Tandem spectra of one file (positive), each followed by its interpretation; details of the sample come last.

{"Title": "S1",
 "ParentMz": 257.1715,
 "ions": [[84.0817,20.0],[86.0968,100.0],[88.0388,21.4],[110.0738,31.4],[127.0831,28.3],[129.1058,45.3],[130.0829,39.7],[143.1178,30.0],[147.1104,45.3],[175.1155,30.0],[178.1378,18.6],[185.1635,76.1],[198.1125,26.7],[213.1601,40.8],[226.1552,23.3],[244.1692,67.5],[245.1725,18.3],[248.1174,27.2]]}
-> No formula scored well. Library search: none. RT 1.8 min.

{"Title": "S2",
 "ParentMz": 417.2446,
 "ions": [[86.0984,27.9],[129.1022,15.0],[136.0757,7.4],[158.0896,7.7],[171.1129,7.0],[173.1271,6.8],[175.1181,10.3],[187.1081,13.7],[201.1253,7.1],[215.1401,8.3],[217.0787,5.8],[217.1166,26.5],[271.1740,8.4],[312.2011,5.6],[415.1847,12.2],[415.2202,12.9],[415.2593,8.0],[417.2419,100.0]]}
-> By mass alone: 171.1129 C8H15N2O2+, 136.0757 C8H10NO+, 129.1022 C6H13N2O+. No formula scored well. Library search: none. RT 1.9 min.

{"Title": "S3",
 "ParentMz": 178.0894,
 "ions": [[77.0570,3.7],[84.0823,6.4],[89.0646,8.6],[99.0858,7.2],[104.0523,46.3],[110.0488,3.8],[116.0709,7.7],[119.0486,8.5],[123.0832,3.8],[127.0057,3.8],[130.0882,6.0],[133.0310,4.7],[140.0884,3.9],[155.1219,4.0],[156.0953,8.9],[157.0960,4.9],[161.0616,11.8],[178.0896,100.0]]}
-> Ion C7H16NO2S+, likely [M+H]+ of C7H15NO2S; structure open. RT 1.9 min.

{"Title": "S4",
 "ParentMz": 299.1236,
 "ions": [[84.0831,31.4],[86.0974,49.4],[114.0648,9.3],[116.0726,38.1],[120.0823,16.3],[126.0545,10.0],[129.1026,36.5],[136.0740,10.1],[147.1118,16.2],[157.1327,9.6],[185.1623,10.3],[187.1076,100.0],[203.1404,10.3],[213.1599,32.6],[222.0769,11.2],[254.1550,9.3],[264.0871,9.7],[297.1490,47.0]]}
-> Ion formula probably C13H19N2O6+. This ion alone may not settle the call. RT 1.9 min.

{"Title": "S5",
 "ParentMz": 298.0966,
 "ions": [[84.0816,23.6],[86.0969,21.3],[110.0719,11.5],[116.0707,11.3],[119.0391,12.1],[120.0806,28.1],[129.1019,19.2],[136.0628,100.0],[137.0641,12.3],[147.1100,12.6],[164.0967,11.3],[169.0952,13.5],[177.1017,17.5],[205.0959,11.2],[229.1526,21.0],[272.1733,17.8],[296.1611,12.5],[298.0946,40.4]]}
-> Ion formula probably C11H16N5O3S+. RT 2.0 min.
Structure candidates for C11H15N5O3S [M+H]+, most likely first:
- 5'-methylthioadenosine, CSCC1OC(n2cnc3c(N)ncnc32)C(O)C1O: 7%
- CSC1C(O)C(CO)OC1n1cnc2c(N)ncnc21: 4%
- something else: 89%
Assigned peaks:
- m/z 84.0816 C5H10N+
- m/z 86.0969 C5H12N+
- m/z 110.0719 C5H8N3+ (C6H8N2O3S lost)
- m/z 116.0707 C5H10NO2+ (C6H6N4OS lost)
- m/z 120.0806 C8H10N+ (C3H6N4O3S lost)
- m/z 129.1019 C6H13N2O+ (C5H3N3O2S lost)
- m/z 136.0628 C7H8N2O+•
- m/z 169.0952 C6H11N5O+•
- m/z 177.1017 C10H13N2O+ (CH3N3O2S lost)
- m/z 205.0959 C9H11N5O+•
- m/z 298.0946 C11H16N5O3S+ (precursor)

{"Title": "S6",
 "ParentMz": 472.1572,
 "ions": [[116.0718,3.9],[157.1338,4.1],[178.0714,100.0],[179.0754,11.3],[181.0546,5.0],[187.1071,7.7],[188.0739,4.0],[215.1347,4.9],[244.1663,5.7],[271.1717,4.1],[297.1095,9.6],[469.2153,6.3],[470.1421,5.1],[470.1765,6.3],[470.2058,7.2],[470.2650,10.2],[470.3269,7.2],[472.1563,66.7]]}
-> Ion C20H22N7O7+, likely [M+H]+ of C20H21N7O7; structure open. RT 2.0 min.
Structure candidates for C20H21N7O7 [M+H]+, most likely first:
- 10-Formyldihydrofolate, Nc1nc2c(c(=O)[nH]1)N=C(CN(C=O)c1ccc(C(=O)NC(CCC(=O)O)C(=O)O)cc1)CN2: 47%
- Nc1nc2c(c(=O)[nH]1)N=C(CNc1ccc(C(=O)NC(CCC(=O)OC=O)C(=O)O)cc1)CN2: 4%
- Nc1nc2c(c(=O)[nH]1)N=C(CNc1ccc(C(=O)N(C=O)C(CCC(=O)O)C(=O)O)cc1)CN2: 4%
- Nc1nc2c(c(=O)[nH]1)N1C(=O)N(c3ccc(C(=O)NC(CCC(=O)O)C(=O)O)cc3)CC1CN2: 4%
- something else: 41%
Assigned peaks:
- m/z 187.1071 C8H15N2O3+
- m/z 297.1095 C14H13N6O2+ (C6H9NO5 lost)
- m/z 472.1563 C20H22N7O7+ (precursor)

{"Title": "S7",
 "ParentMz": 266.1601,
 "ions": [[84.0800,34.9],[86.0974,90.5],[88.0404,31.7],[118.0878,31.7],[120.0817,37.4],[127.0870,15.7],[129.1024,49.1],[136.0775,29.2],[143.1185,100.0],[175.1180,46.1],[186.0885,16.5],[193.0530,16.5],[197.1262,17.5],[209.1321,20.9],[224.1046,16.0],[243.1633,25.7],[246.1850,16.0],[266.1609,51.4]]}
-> Losses from the precursor: C6H12O6 to 86.0974. By mass alone: 143.1185 C7H15N2O+, 129.1024 C6H13N2O+, 127.0870 C6H11N2O+, 84.0800 C5H10N+. No formula scored well. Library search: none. RT 2.0 min.

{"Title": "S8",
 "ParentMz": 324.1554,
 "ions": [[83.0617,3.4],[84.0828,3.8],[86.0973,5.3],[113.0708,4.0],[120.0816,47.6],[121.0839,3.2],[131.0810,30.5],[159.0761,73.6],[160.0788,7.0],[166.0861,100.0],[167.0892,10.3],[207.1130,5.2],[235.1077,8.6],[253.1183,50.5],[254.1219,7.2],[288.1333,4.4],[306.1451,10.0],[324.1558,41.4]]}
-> Likely Ala-Ser-Phe, CC(N)C(=O)NC(CO)C(=O)NC(Cc1ccccc1)C(=O)O or a close isomer (C15H21N3O5, [M+H]+). RT 2.0 min.
Structure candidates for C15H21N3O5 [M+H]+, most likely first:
- Ala-Ser-Phe, CC(N)C(=O)NC(CO)C(=O)NC(Cc1ccccc1)C(=O)O: 74%
- something else: 26%
Assigned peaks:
- m/z 86.0973 C5H12N+
- m/z 113.0708 C5H9N2O+
- m/z 120.0816 C8H10N+
- m/z 131.0810 C5H11N2O2+ (C10H11NO3 lost)
- m/z 159.0761 C6H11N2O3+ (C9H11NO2 lost)
- m/z 166.0861 C9H12NO2+ (C6H10N2O3 lost)
- m/z 207.1130 C11H15N2O2+ (C4H7NO3 lost)
- m/z 235.1077 C12H15N2O3+ (C3H7NO2 lost)
- m/z 253.1183 C12H17N2O4+ (C3H5NO lost)
- m/z 288.1333 C15H18N3O3+ (2 H2O lost)
- m/z 306.1451 C15H20N3O4+ (H2O lost)
- m/z 324.1558 C15H22N3O5+ (precursor)

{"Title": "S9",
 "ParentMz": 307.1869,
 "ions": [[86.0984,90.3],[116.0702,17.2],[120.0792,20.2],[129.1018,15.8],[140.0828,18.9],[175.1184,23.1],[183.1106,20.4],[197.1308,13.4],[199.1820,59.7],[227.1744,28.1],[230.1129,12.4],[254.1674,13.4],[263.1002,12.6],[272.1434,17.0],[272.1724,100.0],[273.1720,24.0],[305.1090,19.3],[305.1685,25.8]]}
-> By mass alone: 116.0702 C5H10NO2+. No formula scored well. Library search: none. RT 2.0 min.

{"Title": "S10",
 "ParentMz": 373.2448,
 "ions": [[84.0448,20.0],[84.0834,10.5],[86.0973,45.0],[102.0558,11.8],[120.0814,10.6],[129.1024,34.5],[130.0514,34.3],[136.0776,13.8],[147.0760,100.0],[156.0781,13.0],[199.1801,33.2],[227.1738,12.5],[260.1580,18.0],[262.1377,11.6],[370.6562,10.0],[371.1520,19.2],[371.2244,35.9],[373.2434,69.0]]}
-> Ion formula probably C17H33N4O5+. RT 2.0 min.
Structure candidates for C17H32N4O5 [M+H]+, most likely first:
- Ile-Ile-Gln, CCC(C)C(N)C(=O)NC(C(=O)NC(CCC(N)=O)C(=O)O)C(C)CC: 21%
- Ile-Leu-Gln, CCC(C)C(N)C(=O)NC(CC(C)C)C(=O)NC(CCC(N)=O)C(=O)O: 10%
- Leu-Ile-Gln, CCC(C)C(NC(=O)C(N)CC(C)C)C(=O)NC(CCC(N)=O)C(=O)O: 7%
- Leu-Leu-Gln, CC(C)CC(N)C(=O)NC(CC(C)C)C(=O)NC(CCC(N)=O)C(=O)O: 5%
- something else: 57%
Assigned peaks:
- m/z 84.0448 C4H6NO+
- m/z 86.0973 C5H12N+
- m/z 102.0558 C4H8NO2+
- m/z 120.0814 C8H10N+
- m/z 129.1024 C6H13N2O+
- m/z 147.0760 C5H11N2O3+
- m/z 199.1801 C11H23N2O+ (C6H10N2O4 lost)
- m/z 373.2434 C17H33N4O5+ (precursor)

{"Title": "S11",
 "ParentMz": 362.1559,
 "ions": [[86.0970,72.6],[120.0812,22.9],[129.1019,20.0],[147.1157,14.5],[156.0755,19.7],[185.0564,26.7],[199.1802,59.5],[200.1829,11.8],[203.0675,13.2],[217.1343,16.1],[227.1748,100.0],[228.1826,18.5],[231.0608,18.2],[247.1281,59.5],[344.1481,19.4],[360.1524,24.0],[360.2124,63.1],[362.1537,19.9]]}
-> Ion formula probably C14H24N3O8+. RT 2.0 min.
Structure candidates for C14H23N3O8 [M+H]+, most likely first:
- Asp-Asp-Ile, CCC(C)C(NC(=O)C(CC(=O)O)NC(=O)C(N)CC(=O)O)C(=O)O: 19%
- Asp-Asp-Leu, CC(C)CC(NC(=O)C(CC(=O)O)NC(=O)C(N)CC(=O)O)C(=O)O: 12%
- something else: 69%
Assigned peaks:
- m/z 86.0970 C5H12N+
- m/z 120.0812 C8H10N+
- m/z 129.1019 C6H13N2O+
- m/z 147.1157 C11H15+
- m/z 185.0564 C7H9N2O4+ (C7H15NO4 lost)
- m/z 199.1802 C11H23N2O+ (C3HNO7 lost)
- m/z 217.1343 C13H17N2O+ (CH7NO7 lost)
- m/z 227.1748 C12H23N2O2+ (C2HNO6 lost)
- m/z 231.0608 C8H11N2O6+ (C6H13NO2 lost)
- m/z 247.1281 C10H19N2O5+ (C4H5NO3 lost)
- m/z 362.1537 C14H24N3O8+ (precursor)

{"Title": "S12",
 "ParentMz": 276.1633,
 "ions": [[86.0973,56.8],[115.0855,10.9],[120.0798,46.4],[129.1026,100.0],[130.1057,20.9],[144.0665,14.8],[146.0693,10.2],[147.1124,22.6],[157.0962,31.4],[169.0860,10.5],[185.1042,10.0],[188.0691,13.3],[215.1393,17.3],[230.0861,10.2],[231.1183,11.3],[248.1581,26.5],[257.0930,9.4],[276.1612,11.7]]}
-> By mass alone: 147.1124 C6H15N2O2+. No formula scored well. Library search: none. RT 2.1 min.

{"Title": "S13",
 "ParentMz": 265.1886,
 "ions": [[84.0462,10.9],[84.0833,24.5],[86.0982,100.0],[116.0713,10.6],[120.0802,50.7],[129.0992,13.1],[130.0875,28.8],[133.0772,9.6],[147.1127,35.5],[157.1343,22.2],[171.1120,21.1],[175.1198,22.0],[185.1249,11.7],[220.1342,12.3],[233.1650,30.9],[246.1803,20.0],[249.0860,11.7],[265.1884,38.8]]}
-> By mass alone: 147.1127 C6H15N2O2+, 120.0802 C8H10N+. No formula scored well. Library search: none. RT 2.1 min.

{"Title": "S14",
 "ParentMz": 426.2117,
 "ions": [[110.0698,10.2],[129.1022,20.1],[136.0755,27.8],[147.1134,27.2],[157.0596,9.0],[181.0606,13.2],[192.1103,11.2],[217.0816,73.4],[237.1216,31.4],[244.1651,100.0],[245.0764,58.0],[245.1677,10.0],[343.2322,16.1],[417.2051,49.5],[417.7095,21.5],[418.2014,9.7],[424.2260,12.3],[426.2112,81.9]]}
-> By mass alone: 136.0755 C8H10NO+, 129.1022 C6H13N2O+. No formula scored well. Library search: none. RT 2.1 min.

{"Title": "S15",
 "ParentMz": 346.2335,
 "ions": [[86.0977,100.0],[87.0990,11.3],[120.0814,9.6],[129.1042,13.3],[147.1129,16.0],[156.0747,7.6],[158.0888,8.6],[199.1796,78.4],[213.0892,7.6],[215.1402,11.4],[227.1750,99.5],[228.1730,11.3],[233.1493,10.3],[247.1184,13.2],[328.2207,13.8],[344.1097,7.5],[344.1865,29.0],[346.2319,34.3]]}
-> Ion C16H32N3O5+, likely [M+H]+ of C16H31N3O5; structure open. A better scan would help confirm this. RT 2.1 min.
Assigned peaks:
- m/z 120.0814 C8H10N+
- m/z 147.1129 C6H15N2O2+ (C10H17NO3 lost)
- m/z 199.1796 C11H23N2O+ (C5H9NO4 lost)
- m/z 227.1750 C12H23N2O2+ (C4H9NO3 lost)
- m/z 233.1493 C10H21N2O4+ (C6H11NO lost)
- m/z 346.2319 C16H32N3O5+ (precursor)

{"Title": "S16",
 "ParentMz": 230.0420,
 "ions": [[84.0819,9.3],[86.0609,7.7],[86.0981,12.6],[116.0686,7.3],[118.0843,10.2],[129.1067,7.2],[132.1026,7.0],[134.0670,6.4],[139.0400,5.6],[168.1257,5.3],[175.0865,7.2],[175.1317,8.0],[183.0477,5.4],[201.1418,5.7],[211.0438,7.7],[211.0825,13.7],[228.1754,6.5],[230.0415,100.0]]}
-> The ion is C10H9NNaO4+. This ion alone may not settle the call. RT 2.2 min.

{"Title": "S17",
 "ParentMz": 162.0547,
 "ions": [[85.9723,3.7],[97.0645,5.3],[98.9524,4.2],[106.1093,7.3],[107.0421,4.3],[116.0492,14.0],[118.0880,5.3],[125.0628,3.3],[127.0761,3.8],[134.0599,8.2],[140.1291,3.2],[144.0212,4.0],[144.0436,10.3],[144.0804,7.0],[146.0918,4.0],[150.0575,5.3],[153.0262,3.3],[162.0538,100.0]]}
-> The ion is C9H8NO2+. May be an in-source fragment. RT 2.2 min.

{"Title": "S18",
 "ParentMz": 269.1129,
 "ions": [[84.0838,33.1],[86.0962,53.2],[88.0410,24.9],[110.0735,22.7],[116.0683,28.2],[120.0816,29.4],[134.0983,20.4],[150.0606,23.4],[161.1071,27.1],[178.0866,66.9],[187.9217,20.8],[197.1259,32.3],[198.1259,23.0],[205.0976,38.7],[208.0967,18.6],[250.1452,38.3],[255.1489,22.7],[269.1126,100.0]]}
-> Ion formula probably C12H17N2O5+. RT 2.2 min.

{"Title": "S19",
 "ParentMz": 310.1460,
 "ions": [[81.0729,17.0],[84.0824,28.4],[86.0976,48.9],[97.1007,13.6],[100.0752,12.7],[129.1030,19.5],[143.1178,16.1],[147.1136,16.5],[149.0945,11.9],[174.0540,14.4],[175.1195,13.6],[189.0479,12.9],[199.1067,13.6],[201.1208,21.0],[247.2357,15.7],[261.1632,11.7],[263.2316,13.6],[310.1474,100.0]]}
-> Ion formula probably C16H24NO3S+. A better scan would help confirm this. RT 2.3 min.

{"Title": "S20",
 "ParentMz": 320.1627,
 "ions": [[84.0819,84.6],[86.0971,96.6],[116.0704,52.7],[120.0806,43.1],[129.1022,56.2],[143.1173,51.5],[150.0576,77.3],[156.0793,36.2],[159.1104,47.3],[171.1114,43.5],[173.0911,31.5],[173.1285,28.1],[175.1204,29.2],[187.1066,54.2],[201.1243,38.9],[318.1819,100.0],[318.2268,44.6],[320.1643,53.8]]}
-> Ion formula probably C13H26N3O4S+. A better scan would help confirm this. RT 2.3 min.

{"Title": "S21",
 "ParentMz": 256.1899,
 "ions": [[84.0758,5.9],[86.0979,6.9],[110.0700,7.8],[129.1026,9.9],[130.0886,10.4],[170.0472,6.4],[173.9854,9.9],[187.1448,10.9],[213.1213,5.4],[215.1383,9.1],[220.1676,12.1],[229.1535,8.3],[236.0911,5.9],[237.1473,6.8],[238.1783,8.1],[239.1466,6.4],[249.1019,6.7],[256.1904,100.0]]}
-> Ion formula probably C14H26NO3+. A better scan would help confirm this. RT 2.3 min.

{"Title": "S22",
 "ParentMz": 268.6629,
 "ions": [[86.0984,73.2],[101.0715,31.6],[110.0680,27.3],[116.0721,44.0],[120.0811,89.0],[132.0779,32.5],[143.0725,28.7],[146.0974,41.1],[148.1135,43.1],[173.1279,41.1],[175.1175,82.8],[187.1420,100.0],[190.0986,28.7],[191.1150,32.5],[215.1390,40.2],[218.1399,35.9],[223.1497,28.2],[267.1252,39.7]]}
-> No formula scored well. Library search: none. RT 2.4 min.

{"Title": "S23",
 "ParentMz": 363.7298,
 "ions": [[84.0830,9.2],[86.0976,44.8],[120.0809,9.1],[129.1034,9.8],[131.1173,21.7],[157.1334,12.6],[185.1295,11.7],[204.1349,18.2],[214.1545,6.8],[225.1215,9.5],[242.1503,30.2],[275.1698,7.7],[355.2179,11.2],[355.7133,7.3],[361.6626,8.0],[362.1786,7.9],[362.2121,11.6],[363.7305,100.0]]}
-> By mass alone: 157.1334 C8H17N2O+, 120.0809 C8H10N+. No formula scored well. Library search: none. RT 2.4 min.

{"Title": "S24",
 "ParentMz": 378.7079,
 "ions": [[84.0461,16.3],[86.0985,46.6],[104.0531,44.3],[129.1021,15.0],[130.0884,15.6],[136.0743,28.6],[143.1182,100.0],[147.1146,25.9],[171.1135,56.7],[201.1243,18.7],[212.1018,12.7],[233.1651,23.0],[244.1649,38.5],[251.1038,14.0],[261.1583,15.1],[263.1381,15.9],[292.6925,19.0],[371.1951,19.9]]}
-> By mass alone: 143.1182 C7H15N2O+, 129.1021 C6H13N2O+. No formula scored well. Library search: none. RT 2.4 min.

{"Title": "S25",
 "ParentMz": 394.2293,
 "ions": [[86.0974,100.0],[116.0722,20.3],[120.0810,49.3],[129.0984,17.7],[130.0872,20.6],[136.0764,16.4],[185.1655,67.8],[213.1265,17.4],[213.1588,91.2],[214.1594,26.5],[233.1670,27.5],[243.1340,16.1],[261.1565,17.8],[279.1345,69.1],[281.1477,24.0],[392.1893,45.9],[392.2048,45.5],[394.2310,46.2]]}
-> By mass alone: 136.0764 C8H10NO+, 120.0810 C8H10N+. No formula scored well. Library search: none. RT 2.4 min.

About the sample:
Sample origin: Mus musculus
Mass spectrometer: maXis
Preparation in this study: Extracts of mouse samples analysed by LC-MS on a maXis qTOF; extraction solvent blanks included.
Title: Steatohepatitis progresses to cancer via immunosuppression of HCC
